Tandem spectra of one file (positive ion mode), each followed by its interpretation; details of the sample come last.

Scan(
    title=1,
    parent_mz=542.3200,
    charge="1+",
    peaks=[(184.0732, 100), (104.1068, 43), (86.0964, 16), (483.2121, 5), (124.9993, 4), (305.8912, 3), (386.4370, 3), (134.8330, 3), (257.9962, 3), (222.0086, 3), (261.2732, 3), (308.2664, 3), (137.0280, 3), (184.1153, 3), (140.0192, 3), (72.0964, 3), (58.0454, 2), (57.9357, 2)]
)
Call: Likely the lipid LPC 20:5 (C28H48NO7P, [M+H]+). Estimated probability 0.80. It comes off at 298 s.
Assigned peaks: 86.0964 C5H12N+; 104.1068 C5H14NO+; 124.9993 C2H6O4P+; 184.0732 C5H15NO4P+

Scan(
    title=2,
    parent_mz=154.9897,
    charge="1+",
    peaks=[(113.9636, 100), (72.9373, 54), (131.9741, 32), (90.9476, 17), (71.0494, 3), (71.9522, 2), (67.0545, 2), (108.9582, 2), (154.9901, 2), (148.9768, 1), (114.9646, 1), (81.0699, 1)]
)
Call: Likely inorganic or metal-containing ion. Estimated probability 0.80. It comes off at 298 s.

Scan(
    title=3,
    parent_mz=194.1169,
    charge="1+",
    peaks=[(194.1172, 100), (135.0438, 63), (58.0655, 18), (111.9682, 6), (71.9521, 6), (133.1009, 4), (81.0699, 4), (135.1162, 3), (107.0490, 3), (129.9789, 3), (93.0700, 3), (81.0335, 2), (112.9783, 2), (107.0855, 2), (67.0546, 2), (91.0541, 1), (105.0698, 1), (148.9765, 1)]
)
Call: Ion C11H16NO2+, likely [M]+ of C11H16NO2; structure open. Estimated probability 0.78. It comes off at 298 s.
Possible structures for C11H16NO2 [M]+ (probability): (4-carboxyphenyl)methyl-trimethylazanium, C[N+](C)(C)Cc1ccc(C(=O)O)cc1 (48%); (3-carboxyphenyl)methyl-trimethylazanium, C[N+](C)(C)Cc1cccc(C(=O)O)c1 (3%); something else (49%)
Assigned peaks: 58.0655 C3H8N+; 81.0699 C6H9+; 93.0700 C7H9+; 107.0490 C7H7O+ loss of C4H9NO; 133.1009 C10H13+ loss of CH3NO2; 135.0438 C8H7O2+ loss of C3H9N; 135.1162 C10H15+ loss of CHNO2; 194.1172 precursor

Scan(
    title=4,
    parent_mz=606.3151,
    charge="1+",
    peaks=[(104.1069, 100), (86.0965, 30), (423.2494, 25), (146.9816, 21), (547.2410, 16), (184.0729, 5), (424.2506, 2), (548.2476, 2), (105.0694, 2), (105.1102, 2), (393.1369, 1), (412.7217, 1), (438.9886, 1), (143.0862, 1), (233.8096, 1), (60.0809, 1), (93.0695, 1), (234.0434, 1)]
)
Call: Tentatively the lipid LPC 22:6;O (C30H50NO8P, [M+Na]+). Estimated probability 0.58. It comes off at 299 s.
Assigned peaks: 86.0965 C5H12N+; 104.1069 C5H14NO+; 146.9816 C2H5NaO4P+; 547.2410 C27H41NaO8P+ loss of C3H9N

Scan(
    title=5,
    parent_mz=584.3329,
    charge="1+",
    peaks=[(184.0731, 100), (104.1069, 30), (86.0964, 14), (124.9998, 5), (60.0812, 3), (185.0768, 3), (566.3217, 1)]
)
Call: Tentatively the lipid LPC 22:6;O (C30H50NO8P, [M+H]+). Estimated probability 0.58. It comes off at 299 s.
Assigned peaks: 86.0964 C5H12N+; 104.1069 C5H14NO+; 124.9998 C2H6O4P+; 184.0731 C5H15NO4P+

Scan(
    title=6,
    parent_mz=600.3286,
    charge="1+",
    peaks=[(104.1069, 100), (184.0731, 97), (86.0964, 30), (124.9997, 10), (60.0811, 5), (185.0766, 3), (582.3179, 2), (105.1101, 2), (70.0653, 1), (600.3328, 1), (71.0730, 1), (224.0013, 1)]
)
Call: Ion C30H51NO9P+, likely [M+H]+ of C30H50NO9P; structure open. Class: Glycerophospholipids. Estimated probability 0.73. It comes off at 302 s.
Assigned peaks: 60.0811 C3H10N+; 86.0964 C5H12N+; 104.1069 C5H14NO+; 124.9997 C2H6O4P+; 184.0731 C5H15NO4P+; 600.3328 precursor

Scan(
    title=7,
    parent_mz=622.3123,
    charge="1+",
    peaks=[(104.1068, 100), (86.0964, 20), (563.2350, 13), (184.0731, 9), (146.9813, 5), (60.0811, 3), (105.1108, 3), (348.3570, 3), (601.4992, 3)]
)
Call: Tentatively the lipid PC 22:5;O (C30H50NO9P, [M+Na]+). Estimated probability 0.63. It comes off at 302 s.
Assigned peaks: 86.0964 C5H12N+; 104.1068 C5H14NO+; 146.9813 C2H5NaO4P+

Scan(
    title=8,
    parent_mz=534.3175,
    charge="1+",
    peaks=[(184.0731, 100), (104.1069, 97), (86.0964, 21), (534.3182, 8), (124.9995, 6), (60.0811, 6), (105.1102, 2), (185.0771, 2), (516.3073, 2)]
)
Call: Likely the lipid PC 18:2 (C26H48NO8P, [M+H]+). Estimated probability 0.88. It comes off at 303 s.
Assigned peaks: 60.0811 C3H10N+; 86.0964 C5H12N+; 104.1069 C5H14NO+; 124.9995 C2H6O4P+; 184.0731 C5H15NO4P+; 534.3182 precursor

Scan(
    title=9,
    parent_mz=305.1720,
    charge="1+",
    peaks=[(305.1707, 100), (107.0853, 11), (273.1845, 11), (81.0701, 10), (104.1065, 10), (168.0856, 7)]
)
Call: Ion formula probably C16H26NaO4+. This ion alone may not settle the call. It comes off at 303 s.

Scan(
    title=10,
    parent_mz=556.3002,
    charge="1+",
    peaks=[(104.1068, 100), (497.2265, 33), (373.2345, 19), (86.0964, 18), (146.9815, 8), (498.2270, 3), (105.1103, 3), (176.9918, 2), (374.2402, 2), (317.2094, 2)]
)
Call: Ion C26H48NNaO8P+, likely [M+Na]+ of C26H48NO8P; structure open. Class: Glycerophospholipids. Estimated probability 0.82. It comes off at 303 s.
Possible structures for C26H48NO8P [M+Na]+ (probability): CCCCCc1oc(CCCCCCC(=O)OCC(O)COP(=O)([O-])OCC[N+](C)(C)C)c(C)c1C (in silico) (12%); CCCCCc1oc(CCCCCCC(=O)OC(CO)COP(=O)([O-])OCC[N+](C)(C)C)c(C)c1C (in silico) (5%); something else (83%)
Assigned peaks: 86.0964 C5H12N+; 104.1068 C5H14NO+; 146.9815 C2H5NaO4P+; 497.2265 C23H39NaO8P+ loss of C3H9N

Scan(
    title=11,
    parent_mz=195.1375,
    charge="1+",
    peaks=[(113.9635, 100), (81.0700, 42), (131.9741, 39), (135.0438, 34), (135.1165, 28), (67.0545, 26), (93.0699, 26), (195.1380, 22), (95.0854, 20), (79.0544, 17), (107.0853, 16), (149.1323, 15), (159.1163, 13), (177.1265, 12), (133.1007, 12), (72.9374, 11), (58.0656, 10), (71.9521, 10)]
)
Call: Ion formula C12H19O2+; adduct and structure open. Estimated probability 1.00. It comes off at 305 s.
Assigned peaks: 67.0545 C5H7+; 79.0544 C6H7+; 81.0700 C6H9+; 93.0699 C7H9+; 95.0854 C7H11+; 107.0853 C8H11+ loss of C4H8O2; 133.1007 C10H13+ loss of C2H6O2; 135.1165 C10H15+ loss of C2H4O2; 149.1323 C11H17+ loss of CH2O2; 159.1163 C12H15+ loss of 2 H2O; 177.1265 C12H17O+ loss of H2O; 195.1380 precursor

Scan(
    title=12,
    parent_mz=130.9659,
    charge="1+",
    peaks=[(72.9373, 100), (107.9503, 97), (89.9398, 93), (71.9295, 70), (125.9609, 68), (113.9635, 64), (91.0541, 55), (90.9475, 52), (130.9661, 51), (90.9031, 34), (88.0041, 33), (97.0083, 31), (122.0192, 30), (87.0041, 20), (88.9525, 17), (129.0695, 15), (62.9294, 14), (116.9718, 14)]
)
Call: Likely iron adduct ion: FeC2H5NO2+. Estimated probability 0.97. It comes off at 305 s.

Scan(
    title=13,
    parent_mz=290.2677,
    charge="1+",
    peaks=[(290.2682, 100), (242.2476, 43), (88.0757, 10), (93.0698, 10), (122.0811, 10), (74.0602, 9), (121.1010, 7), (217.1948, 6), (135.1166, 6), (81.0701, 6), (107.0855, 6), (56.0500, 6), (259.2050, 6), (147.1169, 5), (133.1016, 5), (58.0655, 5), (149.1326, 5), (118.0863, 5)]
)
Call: Ion formula probably C16H36NO3+. This scan alone may not settle the call. Estimated probability 0.79. It comes off at 305 s.
Assigned peaks: 56.0500 C3H6N+; 58.0655 C3H8N+; 74.0602 C3H8NO+; 81.0701 C6H9+; 88.0757 C4H10NO+; 93.0698 C7H9+; 107.0855 C8H11+; 118.0863 C5H12NO2+; 121.1010 C9H13+; 122.0811 C4H12NO3+; 133.1016 C10H13+; 135.1166 C10H15+; 147.1169 C11H15+; 149.1326 C11H17+; 242.2476 C15H32NO+ loss of CH4O2; 290.2682 precursor

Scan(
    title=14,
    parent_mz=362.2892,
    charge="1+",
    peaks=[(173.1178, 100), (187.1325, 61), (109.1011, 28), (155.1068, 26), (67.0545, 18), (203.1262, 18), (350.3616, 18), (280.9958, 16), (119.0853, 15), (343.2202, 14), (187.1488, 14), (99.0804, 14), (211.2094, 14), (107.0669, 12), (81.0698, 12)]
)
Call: Tentatively the lipid FA 19:1;O3 (C19H36O5, [M+NH4]+). Estimated probability 0.65. It comes off at 307 s.
Assigned peaks: 67.0545 C5H7+; 81.0698 C6H9+; 99.0804 C6H11O+; 109.1011 C8H13+; 119.0853 C9H11+; 155.1068 C9H15O2+; 173.1178 C9H17O3+; 187.1325 C10H19O3+; 187.1488 C14H19+

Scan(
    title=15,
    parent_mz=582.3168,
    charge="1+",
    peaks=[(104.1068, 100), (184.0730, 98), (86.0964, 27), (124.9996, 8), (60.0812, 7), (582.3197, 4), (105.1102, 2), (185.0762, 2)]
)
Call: Ion formula probably C30H49NO8P+. Class: Glycerophospholipids. Estimated probability 0.76. It comes off at 308 s.
Assigned peaks: 60.0812 C3H10N+; 86.0964 C5H12N+; 104.1068 C5H14NO+; 124.9996 C2H6O4P+; 184.0730 C5H15NO4P+; 582.3197 precursor

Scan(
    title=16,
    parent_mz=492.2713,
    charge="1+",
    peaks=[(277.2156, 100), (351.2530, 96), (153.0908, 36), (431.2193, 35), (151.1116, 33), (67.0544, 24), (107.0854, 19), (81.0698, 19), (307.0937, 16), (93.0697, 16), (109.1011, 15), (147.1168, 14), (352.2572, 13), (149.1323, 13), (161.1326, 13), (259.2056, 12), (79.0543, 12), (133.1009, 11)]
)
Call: Ion formula probably C23H43NO8P+. Estimated probability 0.89. It comes off at 308 s.
Assigned peaks: 67.0544 C5H7+; 79.0543 C6H7+; 81.0698 C6H9+; 93.0697 C7H9+; 107.0854 C8H11+; 109.1011 C8H13+; 133.1009 C10H13+; 147.1168 C11H15+; 149.1323 C11H17+; 151.1116 C10H15O+; 153.0908 C9H13O2+; 161.1326 C12H17+; 259.2056 C18H27O+; 277.2156 C18H29O2+; 307.0937 C12H20O7P+; 351.2530 C21H35O4+; 431.2193 C21H36O7P+ loss of C2H7NO

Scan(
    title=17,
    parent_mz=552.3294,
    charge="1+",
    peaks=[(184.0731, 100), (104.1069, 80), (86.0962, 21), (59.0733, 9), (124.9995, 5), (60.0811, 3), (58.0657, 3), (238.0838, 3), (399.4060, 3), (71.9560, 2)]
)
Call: Tentatively the lipid LPC 18:2;O2 (C26H50NO9P, [M+H]+). Estimated probability 0.91. It comes off at 309 s.
Assigned peaks: 86.0962 C5H12N+; 104.1069 C5H14NO+; 124.9995 C2H6O4P+; 184.0731 C5H15NO4P+

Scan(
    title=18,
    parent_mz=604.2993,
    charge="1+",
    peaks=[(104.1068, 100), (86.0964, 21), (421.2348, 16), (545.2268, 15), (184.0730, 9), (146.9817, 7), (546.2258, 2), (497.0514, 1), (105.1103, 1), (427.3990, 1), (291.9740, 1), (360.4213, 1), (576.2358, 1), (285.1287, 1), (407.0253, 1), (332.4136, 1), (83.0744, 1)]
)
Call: Mass differences fit C3H9N to 545.2268. Fragments with one fitting formula: 104.1068 C5H14NO+, 86.0964 C5H12N+. Formula candidates: C30H48NNaO8P+, score 0.46. It comes off at 309 s.

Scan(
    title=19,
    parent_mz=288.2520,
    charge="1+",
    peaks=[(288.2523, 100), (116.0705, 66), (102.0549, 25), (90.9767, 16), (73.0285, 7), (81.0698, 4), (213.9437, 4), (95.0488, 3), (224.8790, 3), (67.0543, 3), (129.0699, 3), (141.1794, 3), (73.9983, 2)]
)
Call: [M+H]+ of C16H33NO3; probably 2-(dodecylamino)-3-hydroxybutanoic acid, CCCCCCCCCCCCNC(C(=O)O)C(C)O or a near isomer. Estimated probability 0.78. It comes off at 310 s.
Possible structures for C16H33NO3 [M+H]+ (probability): 2-(dodecylamino)-3-hydroxybutanoic acid, CCCCCCCCCCCCNC(C(=O)O)C(C)O (35%); 3-[2-hydroxydodecyl(methyl)amino]propanoic acid, CCCCCCCCCCC(O)CN(C)CCC(=O)O (6%); something else (59%)
Assigned peaks: 67.0543 C5H7+; 73.0285 C3H5O2+; 81.0698 C6H9+; 95.0488 C6H7O+; 102.0549 C4H8NO2+; 116.0705 C5H10NO2+; 288.2523 precursor

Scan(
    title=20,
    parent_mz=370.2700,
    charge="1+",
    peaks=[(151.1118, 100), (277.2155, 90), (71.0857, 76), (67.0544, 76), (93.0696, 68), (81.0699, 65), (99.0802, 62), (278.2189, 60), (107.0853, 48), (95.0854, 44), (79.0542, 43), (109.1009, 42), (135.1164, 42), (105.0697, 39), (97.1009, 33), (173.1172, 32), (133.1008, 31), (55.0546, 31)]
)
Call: Fragments with one fitting formula: 173.1172 C9H17O3+, 151.1118 C10H15O+, 135.1164 C10H15+, 133.1008 C10H13+, 109.1009 C8H13+, 107.0853 C8H11+, 105.0697 C8H9+, 99.0802 C6H11O+, 97.1009 C7H13+, 95.0854 C7H11+, 93.0696 C7H9+, 81.0699 C6H9+, 79.0542 C6H7+, 71.0857 C5H11+, 67.0544 C5H7+, 55.0546 C4H7+. Formula candidates: C19H36N3O4+, score 0.14. It comes off at 312 s.

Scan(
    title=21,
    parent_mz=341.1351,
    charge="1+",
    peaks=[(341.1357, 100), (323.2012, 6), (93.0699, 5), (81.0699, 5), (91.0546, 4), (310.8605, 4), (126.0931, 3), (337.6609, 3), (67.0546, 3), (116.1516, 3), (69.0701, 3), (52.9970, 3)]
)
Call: Ion formula probably C18H22NaO5+. This ion alone may not settle the call. It comes off at 313 s.

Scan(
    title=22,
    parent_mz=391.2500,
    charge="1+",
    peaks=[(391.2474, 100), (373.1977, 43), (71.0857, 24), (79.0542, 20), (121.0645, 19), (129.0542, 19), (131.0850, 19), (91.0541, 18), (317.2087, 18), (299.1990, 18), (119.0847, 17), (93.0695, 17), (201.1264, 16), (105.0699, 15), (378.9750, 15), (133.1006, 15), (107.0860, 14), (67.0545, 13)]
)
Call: Fragments with one fitting formula: 133.1006 C10H13+, 131.0850 C10H11+, 129.0542 C6H9O3+, 121.0645 C8H9O+, 107.0860 C8H11+, 105.0699 C8H9+, 93.0695 C7H9+, 91.0541 C7H7+, 79.0542 C6H7+, 71.0857 C5H11+, 67.0545 C5H7+. It comes off at 315 s.

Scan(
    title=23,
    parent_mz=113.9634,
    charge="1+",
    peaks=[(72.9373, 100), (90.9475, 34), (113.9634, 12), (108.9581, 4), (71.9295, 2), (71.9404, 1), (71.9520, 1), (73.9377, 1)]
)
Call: Likely iron adduct ion: FeC2H4NO+. Estimated probability 0.97. It comes off at 316 s.

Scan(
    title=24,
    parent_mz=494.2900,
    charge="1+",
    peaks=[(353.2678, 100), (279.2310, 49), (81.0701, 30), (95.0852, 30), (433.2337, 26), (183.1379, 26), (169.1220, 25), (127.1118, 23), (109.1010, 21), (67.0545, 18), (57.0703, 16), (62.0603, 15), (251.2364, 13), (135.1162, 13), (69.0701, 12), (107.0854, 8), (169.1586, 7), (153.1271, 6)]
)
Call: Fragments with one fitting formula: 169.1586 C11H21O+, 169.1220 C10H17O2+, 153.1271 C10H17O+, 135.1162 C10H15+, 127.1118 C8H15O+, 109.1010 C8H13+, 107.0854 C8H11+, 95.0852 C7H11+, 81.0701 C6H9+, 69.0701 C5H9+, 67.0545 C5H7+, 62.0603 C2H8NO+, 57.0703 C4H9+. Formula candidates: C30H40NO5+, score 0.46. It comes off at 316 s.

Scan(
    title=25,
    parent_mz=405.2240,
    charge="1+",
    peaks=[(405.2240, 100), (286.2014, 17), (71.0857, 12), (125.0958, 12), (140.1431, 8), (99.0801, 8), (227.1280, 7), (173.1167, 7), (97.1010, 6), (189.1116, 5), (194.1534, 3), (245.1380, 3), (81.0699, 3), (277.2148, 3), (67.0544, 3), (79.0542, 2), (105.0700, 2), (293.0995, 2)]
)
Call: Ion formula probably C21H34NaO6+. This scan alone may not settle the call. Estimated probability 0.79. It comes off at 317 s.
Assigned peaks: 67.0544 C5H7+; 71.0857 C5H11+; 79.0542 C6H7+; 81.0699 C6H9+; 97.1010 C7H13+; 99.0801 C6H11O+; 105.0700 C8H9+; 125.0958 C8H13O+; 173.1167 C9H17O3+; 189.1116 C9H17O4+; 227.1280 C12H19O4+; 245.1380 C12H21O5+; 293.0995 C13H18NaO6+; 405.2240 precursor

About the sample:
Source: Mus musculus
Instrument: Q Exactive
Preparation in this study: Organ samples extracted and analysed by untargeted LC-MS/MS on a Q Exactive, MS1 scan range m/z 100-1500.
Sex: female
Title: ABX 3D Mouse Plates 22-28
